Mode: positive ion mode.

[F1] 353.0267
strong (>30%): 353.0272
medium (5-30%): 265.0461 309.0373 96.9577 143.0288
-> Best ion formula, uncertain: C16H10NaO8+. Confidence 0.65. Retention 48 s.
Peak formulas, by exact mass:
- 265.0461: C14H10NaO4+ (loss of C2O4)
- 309.0373: C15H10NaO6+ (loss of CO2)
- 353.0272: C16H10NaO8+ (precursor)

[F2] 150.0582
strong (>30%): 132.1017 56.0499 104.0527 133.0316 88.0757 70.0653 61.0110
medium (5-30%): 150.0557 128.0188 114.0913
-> Composition C5H12NO2S+; not identified further. Confidence 1.00. Retention 22 s.
Peak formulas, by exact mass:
- 56.0499: C3H6N+ (loss of C2H6O2S)
- 61.0110: C2H5S+ (loss of C3H7NO2)
- 70.0653: C4H8N+ (loss of CH4O2S)
- 88.0757: C4H10NO+ (loss of CH2OS)
- 104.0527: C4H10NS+ (loss of CH2O2)
- 133.0316: C5H9O2S+ (loss of NH3)

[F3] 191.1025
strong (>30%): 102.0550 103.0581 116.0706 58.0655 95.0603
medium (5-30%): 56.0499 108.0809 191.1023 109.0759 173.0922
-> Ion C7H15N2O4+, likely [M+H]+ of C7H14N2O4; structure open. Class: Carboxylic acids and derivatives. Confidence 0.85. Retention 39 s.
Peak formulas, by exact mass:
- 56.0499: C3H6N+
- 58.0655: C3H8N+
- 95.0603: C5H7N2+ (loss of C2H8O4)
- 102.0550: C4H8NO2+ (loss of C3H7NO2)
- 109.0759: C6H9N2+ (loss of CH6O4)
- 116.0706: C5H10NO2+ (loss of C2H5NO2)
- 173.0922: C7H13N2O3+ (loss of H2O)
- 191.1023: C7H15N2O4+ (precursor)

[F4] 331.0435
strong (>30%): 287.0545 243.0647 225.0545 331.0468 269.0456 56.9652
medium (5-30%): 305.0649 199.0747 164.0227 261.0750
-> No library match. Candidate ion formulas, none certain: C16H11O8+ (46% of fragment height). Neutral losses: CO2 to 287.0545. Retention 49 s.

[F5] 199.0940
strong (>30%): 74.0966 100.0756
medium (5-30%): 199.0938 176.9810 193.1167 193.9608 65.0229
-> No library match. Formula: undetermined. Retention 134 s.

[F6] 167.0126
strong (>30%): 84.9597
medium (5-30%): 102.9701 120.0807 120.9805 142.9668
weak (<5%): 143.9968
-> Likely calcium adduct ion: CaC5H7N2O2+. Confidence 0.86. Retention 51 s.

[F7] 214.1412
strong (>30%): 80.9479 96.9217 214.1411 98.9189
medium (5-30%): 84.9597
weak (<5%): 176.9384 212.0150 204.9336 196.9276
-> Composition C9H21NNaO3+; not identified further. This ion alone may not settle the call. Some main peaks are unassigned, so the spectrum may be mixed. Retention 18 s.

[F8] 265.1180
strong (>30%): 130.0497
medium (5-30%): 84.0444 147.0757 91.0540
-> [M+H]+ of C13H16N2O4; probably Phenylacetylglutamine, NC(=O)CCC(NC(=O)Cc1ccccc1)C(=O)O or a near isomer. Class: Carboxylic acids and derivatives. Confidence 0.81. Retention 106 s.
Peak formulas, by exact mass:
- 84.0444: C4H6NO+
- 91.0540: C7H7+
- 130.0497: C5H8NO3+
- 147.0757: C5H11N2O3+
Structure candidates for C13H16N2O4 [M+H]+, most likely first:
- Phenylacetylglutamine, NC(=O)CCC(NC(=O)Cc1ccccc1)C(=O)O 44%
- something else 56%

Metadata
Source: Homo sapiens
Instrument: Q Exactive
Study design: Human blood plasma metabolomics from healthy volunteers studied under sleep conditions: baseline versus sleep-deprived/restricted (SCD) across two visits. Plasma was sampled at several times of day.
Sample metadata: clinical group: sleep deprivation; sampling clock time: 5:20; material: blood plasma; extract: methanol-water (4:1); method: C18 positive mode Q Exactive; time: Visit1
Data set: ONR Primary - Human-Plasma
